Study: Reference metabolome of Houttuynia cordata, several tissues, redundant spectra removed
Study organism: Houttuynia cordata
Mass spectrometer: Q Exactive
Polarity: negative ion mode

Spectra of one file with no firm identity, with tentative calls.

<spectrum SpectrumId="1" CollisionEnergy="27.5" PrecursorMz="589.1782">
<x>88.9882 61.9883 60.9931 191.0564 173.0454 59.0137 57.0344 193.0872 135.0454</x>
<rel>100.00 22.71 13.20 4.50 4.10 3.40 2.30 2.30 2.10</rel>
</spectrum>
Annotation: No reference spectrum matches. Candidate ion formulas, none certain: C26H29N4O12-, score 0.25.

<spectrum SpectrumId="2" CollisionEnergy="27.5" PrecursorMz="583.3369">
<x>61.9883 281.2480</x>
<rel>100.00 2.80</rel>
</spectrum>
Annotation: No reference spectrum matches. Candidate ion formulas, none certain: C33H47N2O7-, score 0.13.

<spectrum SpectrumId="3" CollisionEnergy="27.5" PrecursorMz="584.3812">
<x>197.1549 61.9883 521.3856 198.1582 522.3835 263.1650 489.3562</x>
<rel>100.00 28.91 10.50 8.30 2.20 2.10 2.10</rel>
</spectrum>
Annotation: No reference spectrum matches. No formula scored well.

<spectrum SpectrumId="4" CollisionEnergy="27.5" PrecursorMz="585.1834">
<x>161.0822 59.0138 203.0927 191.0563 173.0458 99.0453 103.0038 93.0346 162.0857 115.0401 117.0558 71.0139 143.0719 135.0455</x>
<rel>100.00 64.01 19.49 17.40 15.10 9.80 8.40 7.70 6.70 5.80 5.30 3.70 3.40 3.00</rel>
<assignment>"C7H13O4-" "C2H3O2-" "C9H15O5-" "C7H11O6-" "C7H9O5-" "C5H7O2-" "C3H3O4-" "C6H5O-" "" "C5H7O3-" "C5H9O3-" "" "" ""</assignment>
</spectrum>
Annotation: Likely formula C26H34O15 ([M-H]-, ion C26H33O15-).

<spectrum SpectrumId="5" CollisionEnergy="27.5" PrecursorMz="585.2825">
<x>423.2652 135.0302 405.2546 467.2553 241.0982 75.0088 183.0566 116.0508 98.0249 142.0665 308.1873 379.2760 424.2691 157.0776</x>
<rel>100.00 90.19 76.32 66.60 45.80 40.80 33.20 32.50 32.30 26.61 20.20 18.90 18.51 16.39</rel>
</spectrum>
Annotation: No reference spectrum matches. No formula scored well. Low-mass fragments fit 157.0776 C10H9N2-, 142.0665 C10H8N-, 116.0508 C8H6N-, 98.0249 C4H4NO2-, 75.0088 C2H3O3-.

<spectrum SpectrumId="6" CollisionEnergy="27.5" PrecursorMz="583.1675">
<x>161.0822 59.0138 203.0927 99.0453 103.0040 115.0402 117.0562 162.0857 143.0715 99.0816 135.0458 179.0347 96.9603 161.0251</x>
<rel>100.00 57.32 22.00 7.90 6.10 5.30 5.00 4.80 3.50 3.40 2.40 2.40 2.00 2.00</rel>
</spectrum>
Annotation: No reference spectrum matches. Candidate ion formulas, none certain: C26H31O15-, score 0.67. The first would be C26H32O15 as [M-H]-. Assuming C26H31O15-: fragments: 203.0927 C9H15O5-, 161.0822 C7H13O4-, 117.0562 C5H9O3-, 115.0402 C5H7O3-, 103.0040 C3H3O4-, 99.0453 C5H7O2-, 59.0138 C2H3O2-.

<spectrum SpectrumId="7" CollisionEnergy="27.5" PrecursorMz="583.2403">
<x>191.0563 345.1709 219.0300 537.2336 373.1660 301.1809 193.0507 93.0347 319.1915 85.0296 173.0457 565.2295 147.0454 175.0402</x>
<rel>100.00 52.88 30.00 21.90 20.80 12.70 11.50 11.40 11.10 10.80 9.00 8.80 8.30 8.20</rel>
<assignment>"C7H11O6-" "C20H25O5-" "C11H7O5-" "C27H37O11- (CH2O2 lost)" "C21H25O6-" "C19H25O3-" "C10H9O4-" "C6H5O-" "C19H27O4-" "C4H5O2-" "C7H9O5-" "C28H37O12- (H2O lost)" "C9H7O2-" "C10H7O3-"</assignment>
</spectrum>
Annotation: Tentative composition C28H39O13-.

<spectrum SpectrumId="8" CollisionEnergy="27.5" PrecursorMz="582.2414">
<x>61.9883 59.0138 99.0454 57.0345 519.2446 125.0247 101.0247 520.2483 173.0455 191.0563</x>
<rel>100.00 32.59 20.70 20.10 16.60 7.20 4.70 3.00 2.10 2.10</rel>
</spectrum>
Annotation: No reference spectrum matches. Candidate ion formulas, none certain: C24H40NO15-, score 0.48. Low-mass fragments fit 125.0247 C6H5O3-, 99.0454 C5H7O2-, 59.0138 C2H3O2-, 57.0345 C3H5O-.

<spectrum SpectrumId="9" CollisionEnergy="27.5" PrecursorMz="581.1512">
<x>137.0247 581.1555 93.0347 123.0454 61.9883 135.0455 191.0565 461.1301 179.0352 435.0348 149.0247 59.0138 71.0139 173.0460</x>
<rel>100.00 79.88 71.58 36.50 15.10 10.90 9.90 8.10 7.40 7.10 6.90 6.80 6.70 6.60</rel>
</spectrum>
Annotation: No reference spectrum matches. No formula scored well. Low-mass fragments fit 123.0454 C7H7O2-, 93.0347 C6H5O-, 71.0139 C3H3O2-, 59.0138 C2H3O2-. Commonly read as 93.0347 (phenolate), though other structures fit.

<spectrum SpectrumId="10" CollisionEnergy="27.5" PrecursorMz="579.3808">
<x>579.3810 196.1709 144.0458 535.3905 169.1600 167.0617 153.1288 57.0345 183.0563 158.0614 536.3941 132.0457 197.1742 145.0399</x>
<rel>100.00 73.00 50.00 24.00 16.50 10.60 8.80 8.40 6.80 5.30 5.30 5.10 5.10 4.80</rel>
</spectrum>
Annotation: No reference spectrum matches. Candidate ion formulas, none certain: C35H51N2O5-, score 0.23. Low-mass fragments fit 169.1600 C11H21O-, 153.1288 C10H17O-, 57.0345 C3H5O-.

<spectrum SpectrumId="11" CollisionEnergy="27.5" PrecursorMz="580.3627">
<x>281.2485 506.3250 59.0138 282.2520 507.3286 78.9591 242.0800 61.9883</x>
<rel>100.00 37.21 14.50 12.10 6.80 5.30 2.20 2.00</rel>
<assignment>"C18H33O2-" "C25H49NO7P- (C3H6O2 lost)" "C2H3O2-" "" "" "O3P-" "" ""</assignment>
</spectrum>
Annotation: Tentatively the lipid LPC 18:1 (C26H52NO7P, [M+CH3COO]-).

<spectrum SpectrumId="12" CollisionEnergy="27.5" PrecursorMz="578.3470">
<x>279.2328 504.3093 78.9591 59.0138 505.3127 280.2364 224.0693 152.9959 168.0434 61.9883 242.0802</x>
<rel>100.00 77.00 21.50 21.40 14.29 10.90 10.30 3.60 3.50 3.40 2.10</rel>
<assignment>"C18H31O2-" "C25H47NO7P- (C3H6O2 lost)" "O3P-" "C2H3O2-" "" "" "C7H15NO5P-" "" "" "" ""</assignment>
</spectrum>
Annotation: Tentatively the lipid LPC 18:2 (C26H50NO7P, [M+CH3COO]-).

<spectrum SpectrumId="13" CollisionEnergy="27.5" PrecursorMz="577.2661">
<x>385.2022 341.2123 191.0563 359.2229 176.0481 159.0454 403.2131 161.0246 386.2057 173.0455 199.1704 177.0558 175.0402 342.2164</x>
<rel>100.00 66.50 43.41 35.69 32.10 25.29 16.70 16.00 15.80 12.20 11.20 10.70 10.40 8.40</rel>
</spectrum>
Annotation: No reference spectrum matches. Candidate ion formulas, none certain: C31H37N4O7-, score 0.31.

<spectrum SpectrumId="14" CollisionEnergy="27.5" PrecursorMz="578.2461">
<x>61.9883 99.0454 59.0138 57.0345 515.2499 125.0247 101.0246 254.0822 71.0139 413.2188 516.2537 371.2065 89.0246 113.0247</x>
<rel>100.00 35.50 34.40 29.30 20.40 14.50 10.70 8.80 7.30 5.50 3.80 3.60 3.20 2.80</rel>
<assignment>"" "C5H7O2-" "C2H3O2-" "C3H5O-" "" "C6H5O3-" "C4H5O3-" "C15H12NO3-" "C3H3O2-" "C21H33O8- (C4H7NO6 lost)" "" "" "" ""</assignment>
</spectrum>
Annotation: Tentative composition C25H40NO14-.

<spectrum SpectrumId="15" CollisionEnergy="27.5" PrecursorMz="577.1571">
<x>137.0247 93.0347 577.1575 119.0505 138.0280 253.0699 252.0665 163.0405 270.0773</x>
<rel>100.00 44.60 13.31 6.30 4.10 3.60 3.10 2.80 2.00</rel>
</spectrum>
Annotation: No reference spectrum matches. Candidate ion formulas, none certain: C28H25N4O10-, score 0.14. Low-mass fragments fit 93.0347 C6H5O-. Commonly read as 93.0347 (phenolate), though other structures fit.

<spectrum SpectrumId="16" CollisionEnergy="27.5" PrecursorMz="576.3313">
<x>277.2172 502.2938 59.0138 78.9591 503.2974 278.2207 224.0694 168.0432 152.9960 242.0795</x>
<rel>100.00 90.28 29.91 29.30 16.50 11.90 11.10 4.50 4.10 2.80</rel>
<assignment>"C18H29O2-" "C25H45NO7P- (C3H6O2 lost)" "C2H3O2-" "O3P-" "" "" "C7H15NO5P-" "C4H11NO4P-" "C3H6O5P-" ""</assignment>
</spectrum>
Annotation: Likely formula C26H48NO7P ([M+CH3COO]-, ion C28H51NO9P-). Class: Glycerophospholipids.

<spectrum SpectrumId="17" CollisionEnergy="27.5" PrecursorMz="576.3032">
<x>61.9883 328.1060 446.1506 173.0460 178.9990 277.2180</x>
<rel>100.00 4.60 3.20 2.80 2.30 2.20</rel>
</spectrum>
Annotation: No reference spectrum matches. No formula scored well.

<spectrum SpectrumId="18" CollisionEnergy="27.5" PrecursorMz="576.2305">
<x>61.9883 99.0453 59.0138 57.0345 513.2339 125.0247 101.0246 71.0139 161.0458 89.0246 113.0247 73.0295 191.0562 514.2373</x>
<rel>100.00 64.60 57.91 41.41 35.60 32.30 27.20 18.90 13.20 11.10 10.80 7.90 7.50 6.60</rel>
<assignment>"" "C5H7O2-" "C2H3O2-" "C3H5O-" "" "C6H5O3-" "C4H5O3-" "C3H3O2-" "C6H9O5-" "C3H5O3-" "C5H5O3-" "C3H5O2-" "C7H11O6-" ""</assignment>
</spectrum>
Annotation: Tentative composition C25H38NO14-.

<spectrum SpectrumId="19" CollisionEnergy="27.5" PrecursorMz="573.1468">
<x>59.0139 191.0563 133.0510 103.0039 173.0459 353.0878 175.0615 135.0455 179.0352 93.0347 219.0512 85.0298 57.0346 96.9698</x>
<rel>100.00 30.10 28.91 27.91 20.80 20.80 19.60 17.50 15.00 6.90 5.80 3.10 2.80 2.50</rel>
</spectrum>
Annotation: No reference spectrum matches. Candidate ion formulas, none certain: C24H29O16-, score 0.57. The first would be C24H30O16 as [M-H]-. Assuming C24H29O16-: main product ions: 353.0878 C16H17O9-, 219.0512 C8H11O7-, 191.0563 C7H11O6-, 179.0352 C9H7O4-, 175.0615 C7H11O5-, 173.0459 C7H9O5-, 135.0455 C8H7O2-, 133.0510 C5H9O4-, 103.0039 C3H3O4-, 93.0347 C6H5O-, 59.0139 C2H3O2-.

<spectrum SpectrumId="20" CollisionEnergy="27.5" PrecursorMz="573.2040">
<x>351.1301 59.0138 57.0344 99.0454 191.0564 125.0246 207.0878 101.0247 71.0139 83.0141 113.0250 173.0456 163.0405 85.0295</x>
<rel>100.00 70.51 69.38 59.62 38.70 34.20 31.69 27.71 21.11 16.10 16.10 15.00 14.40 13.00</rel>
<assignment>"C14H23O10-" "C2H3O2-" "C3H5O-" "C5H7O2-" "C7H11O6-" "C6H5O3-" "C8H15O6-" "C4H5O3-" "C3H3O2-" "C4H3O2-" "C5H5O3-" "C7H9O5-" "C9H7O3-" "C4H5O2-"</assignment>
</spectrum>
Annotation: Tentative composition C22H37O17-.

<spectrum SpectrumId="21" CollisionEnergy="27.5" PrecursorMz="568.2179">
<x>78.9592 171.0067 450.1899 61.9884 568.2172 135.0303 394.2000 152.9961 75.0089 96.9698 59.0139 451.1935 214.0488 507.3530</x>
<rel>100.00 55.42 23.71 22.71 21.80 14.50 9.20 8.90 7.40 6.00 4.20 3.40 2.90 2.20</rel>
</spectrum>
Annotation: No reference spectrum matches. Candidate ion formulas, none certain: C23H39NO13P-, score 0.26. Low-mass fragments fit 75.0089 C2H3O3-.

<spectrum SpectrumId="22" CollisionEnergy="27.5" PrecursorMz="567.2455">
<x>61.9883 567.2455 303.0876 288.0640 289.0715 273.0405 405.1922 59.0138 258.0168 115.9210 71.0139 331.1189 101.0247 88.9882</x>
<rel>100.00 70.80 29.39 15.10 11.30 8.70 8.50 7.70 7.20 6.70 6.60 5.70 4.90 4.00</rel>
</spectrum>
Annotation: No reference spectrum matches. Candidate ion formulas, none certain: C29H35N4O8-, score 0.10. Low-mass fragments fit 71.0139 C3H3O2-, 59.0138 C2H3O2-.

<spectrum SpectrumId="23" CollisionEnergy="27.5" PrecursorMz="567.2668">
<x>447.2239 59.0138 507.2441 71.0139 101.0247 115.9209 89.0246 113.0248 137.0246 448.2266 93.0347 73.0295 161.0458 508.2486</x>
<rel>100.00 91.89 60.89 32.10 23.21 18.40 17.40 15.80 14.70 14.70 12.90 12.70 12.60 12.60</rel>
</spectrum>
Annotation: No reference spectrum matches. No formula scored well. Low-mass fragments fit 161.0458 C6H9O5-, 113.0248 C5H5O3-, 101.0247 C4H5O3-, 93.0347 C6H5O-, 89.0246 C3H5O3-, 73.0295 C3H5O2-, 71.0139 C3H3O2-, 59.0138 C2H3O2-. Commonly read as 113.0248 (hexuronic acid or hexose fragment), 89.0246 (lactate), though other structures fit.

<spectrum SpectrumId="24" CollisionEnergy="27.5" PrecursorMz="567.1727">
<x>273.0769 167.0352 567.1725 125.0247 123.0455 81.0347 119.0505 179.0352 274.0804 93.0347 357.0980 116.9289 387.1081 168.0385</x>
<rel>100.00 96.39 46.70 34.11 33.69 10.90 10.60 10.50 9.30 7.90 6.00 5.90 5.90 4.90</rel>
<assignment>"C15H13O5-" "C8H7O4-" "precursor" "C6H5O3-" "C7H7O2-" "C5H5O-" "C8H7O-" "C9H7O4-" "" "C6H5O-" "C19H17O7-" "" "C20H19O8- (C6H12O6 lost)" ""</assignment>
</spectrum>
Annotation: Tentatively O=C(CCc1ccc(O)cc1)c1c(O)cc(O)cc1OC1OC(CO)C(O)C(O)C1OC1OCC(O)C(O)C1O or a related isomer (C26H32O14, [M-H]-).

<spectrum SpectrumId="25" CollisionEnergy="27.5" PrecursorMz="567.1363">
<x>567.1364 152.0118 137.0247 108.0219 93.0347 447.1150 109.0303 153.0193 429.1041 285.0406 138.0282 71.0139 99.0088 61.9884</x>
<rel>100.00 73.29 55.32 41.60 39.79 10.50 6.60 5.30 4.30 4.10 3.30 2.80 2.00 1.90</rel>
<assignment>"precursor" "C7H4O4-•" "C7H5O3-" "C6H4O2-•" "C6H5O-" "C18H23O13- (C7H4O2 lost)" "C6H5O2-" "C7H5O4-" "C18H21O12- (C7H6O3 lost)" "C15H9O6-" "" "" "" ""</assignment>
</spectrum>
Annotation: Tentatively O=C(OCC1(O)COC(OC2C(Oc3ccc(O)c(C(=O)O)c3)OC(CO)C(O)C2O)C1O)c1ccc(O)cc1 or a related isomer (C25H28O15, [M-H]-).
Possible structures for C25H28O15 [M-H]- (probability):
  53% O=C(OCC1(O)COC(OC2C(Oc3ccc(O)c(C(=O)O)c3)OC(CO)C(O)C2O)C1O)c1ccc(O)cc1
  47% not listed

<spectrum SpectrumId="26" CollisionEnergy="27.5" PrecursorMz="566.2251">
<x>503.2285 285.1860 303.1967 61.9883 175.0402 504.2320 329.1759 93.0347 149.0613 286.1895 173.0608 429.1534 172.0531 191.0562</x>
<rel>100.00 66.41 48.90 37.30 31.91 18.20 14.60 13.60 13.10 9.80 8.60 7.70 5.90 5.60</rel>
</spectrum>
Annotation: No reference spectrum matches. No formula scored well. Low-mass fragments fit 93.0347 C6H5O-.

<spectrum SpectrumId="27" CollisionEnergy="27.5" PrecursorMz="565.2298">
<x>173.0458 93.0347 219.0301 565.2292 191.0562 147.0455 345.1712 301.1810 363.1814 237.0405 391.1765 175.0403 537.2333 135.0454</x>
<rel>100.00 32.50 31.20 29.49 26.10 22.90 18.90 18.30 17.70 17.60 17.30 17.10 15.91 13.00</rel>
<assignment>"C7H9O5-" "C6H5O-" "C11H7O5-" "precursor" "C7H11O6-" "C9H7O2-" "C20H25O5-" "C19H25O3-" "C20H27O6-" "C11H9O6-" "C21H27O7- (C7H10O5 lost)" "C10H7O3-" "C27H37O11- (CO lost)" "C8H7O2-"</assignment>
</spectrum>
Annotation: Tentative composition C28H37O12-.

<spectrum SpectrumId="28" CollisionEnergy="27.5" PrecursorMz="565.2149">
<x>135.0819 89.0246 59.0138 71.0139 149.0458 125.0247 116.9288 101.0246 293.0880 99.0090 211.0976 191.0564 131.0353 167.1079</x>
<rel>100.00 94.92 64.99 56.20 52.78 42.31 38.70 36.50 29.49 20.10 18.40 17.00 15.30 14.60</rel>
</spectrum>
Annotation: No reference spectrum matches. Candidate ion formulas, none certain: C24H37O15-, score 0.35. Low-mass fragments fit 149.0458 C5H9O5-, 135.0819 C9H11O-, 131.0353 C5H7O4-, 125.0247 C6H5O3-, 101.0246 C4H5O3-, 99.0090 C4H3O3-, 89.0246 C3H5O3-, 71.0139 C3H3O2-, 59.0138 C2H3O2-. Commonly read as 89.0246 (lactate), though other structures fit.

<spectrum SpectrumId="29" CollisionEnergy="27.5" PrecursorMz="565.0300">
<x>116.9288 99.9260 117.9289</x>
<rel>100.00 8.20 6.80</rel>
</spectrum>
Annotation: Reads as inorganic or metal-containing ion.
